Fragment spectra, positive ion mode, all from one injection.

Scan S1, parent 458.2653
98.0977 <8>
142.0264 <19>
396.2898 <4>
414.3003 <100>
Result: Ion formula C25H36N3O5+; adduct and structure open. This scan alone may not settle the call. It comes off at 3.6 min.

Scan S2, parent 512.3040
414.3365 <100> (C27H44NO2+ (loss of H2O4S))
432.3472 <27> (C27H46NO3+ (loss of SO3))
512.3037 <63> (C27H46NO6S+ precursor)
Result: Best ion formula, uncertain: C27H46NO6S+. Class: Steroids and steroid derivatives. It comes off at 3.7 min.

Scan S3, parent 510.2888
91.0552 <4> (C7H7+)
119.0485 <5> (C8H7O+)
121.0647 <20> (C8H9O+)
137.0595 <6> (C8H9O2+)
145.0279 <6> (C9H5O2+)
149.0592 <6> (C9H9O2+)
177.0544 <41> (C10H9O3+)
201.0542 <18> (C12H9O3+)
312.1234 <6>
334.3201 <5>
412.3210 <100> (C27H42NO2+ (loss of H2O4S))
430.3312 <28> (C27H44NO3+ (loss of SO3))
510.2855 <58> (C27H44NO6S+ precursor)
Result: Best ion formula, uncertain: C27H44NO6S+. Class: Steroids and steroid derivatives. This scan alone may not settle the call. It comes off at 3.7 min.

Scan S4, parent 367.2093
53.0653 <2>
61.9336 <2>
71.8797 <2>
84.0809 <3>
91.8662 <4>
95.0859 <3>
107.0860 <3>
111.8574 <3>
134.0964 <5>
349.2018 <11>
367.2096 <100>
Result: Fragments with one fitting formula: 134.0964 C9H12N+, 107.0860 C8H11+, 95.0859 C7H11+, 84.0809 C5H10N+. Often a marker: 84.0809 (lysine or pipecolate immonium); isomers are possible. It comes off at 3.8 min.

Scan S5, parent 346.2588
60.0449 <100> (C2H6NO+)
99.0806 <3>
139.1121 <5> (C9H15O+)
142.1227 <8> (C8H16NO+)
155.1065 <4>
160.1332 <10> (C8H18NO2+)
173.1173 <12> (C9H17O3+)
196.1334 <7>
211.1325 <8>
214.1431 <5> (C11H20NO3+)
232.1546 <5> (C11H22NO4+)
346.2592 <15> (C18H36NO5+ precursor)
Result: Best ion formula, uncertain: C18H36NO5+. This scan alone may not settle the call. It comes off at 3.8 min.

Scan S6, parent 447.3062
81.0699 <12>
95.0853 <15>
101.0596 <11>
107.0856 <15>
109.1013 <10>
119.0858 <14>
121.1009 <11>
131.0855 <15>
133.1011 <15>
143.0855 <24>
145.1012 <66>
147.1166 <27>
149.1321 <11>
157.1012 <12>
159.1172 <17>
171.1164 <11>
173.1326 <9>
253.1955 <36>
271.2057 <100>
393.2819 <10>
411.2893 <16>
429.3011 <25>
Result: Tentative formulas, best first: C22H43N2O7+ (score 0.40, explains 86%). Fragments with one fitting formula: 173.1326 C13H17+, 171.1164 C13H15+, 159.1172 C12H15+, 157.1012 C12H13+, 149.1321 C11H17+, 147.1166 C11H15+, 145.1012 C11H13+, 143.0855 C11H11+, 131.0855 C10H11+, 119.0858 C9H11+, 109.1013 C8H13+, 107.0856 C8H11+, 101.0596 C5H9O2+, 95.0853 C7H11+, 81.0699 C6H9+. It comes off at 3.8 min.

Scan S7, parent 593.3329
271.1447 <3>
285.1597 <6> (C17H21N2O2+)
343.1655 <42> (C19H23N2O4+)
344.1729 <100> (C19H24N2O4+•)
345.1729 <7>
468.2488 <12> (C26H34N3O5+)
469.2566 <6>
593.3332 <17> (C33H45N4O6+ precursor)
Result: Likely formula C33H44N4O6 ([M+H]+, ion C33H45N4O6+). It comes off at 3.9 min.
Ranked candidates for C33H44N4O6 [M+H]+: 0.16 CCC1=C(C)C(Cc2[nH]c(C=C3N=C(CC4NC(=O)C(C)C4CC)C(C)=C3CCC(=O)O)c(CCC(=O)O)c2C)NC1=O (in silico); 0.84 other

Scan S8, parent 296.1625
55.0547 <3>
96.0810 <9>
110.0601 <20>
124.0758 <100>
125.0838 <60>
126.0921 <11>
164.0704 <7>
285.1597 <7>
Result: Tentative formulas, best first: C12H27NO5P+ (score 0.53, explains 78%). If right, neutral C12H26NO5P, [M+H]+. If C12H27NO5P+: main product ions: 164.0704 C9H10NO2+, 126.0921 C7H12NO+, 124.0758 C7H10NO+, 110.0601 C6H8NO+, 96.0810 C6H10N+. It comes off at 3.9 min.

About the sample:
Source given for the study: environmental samples
MS platform: Q Exactive
This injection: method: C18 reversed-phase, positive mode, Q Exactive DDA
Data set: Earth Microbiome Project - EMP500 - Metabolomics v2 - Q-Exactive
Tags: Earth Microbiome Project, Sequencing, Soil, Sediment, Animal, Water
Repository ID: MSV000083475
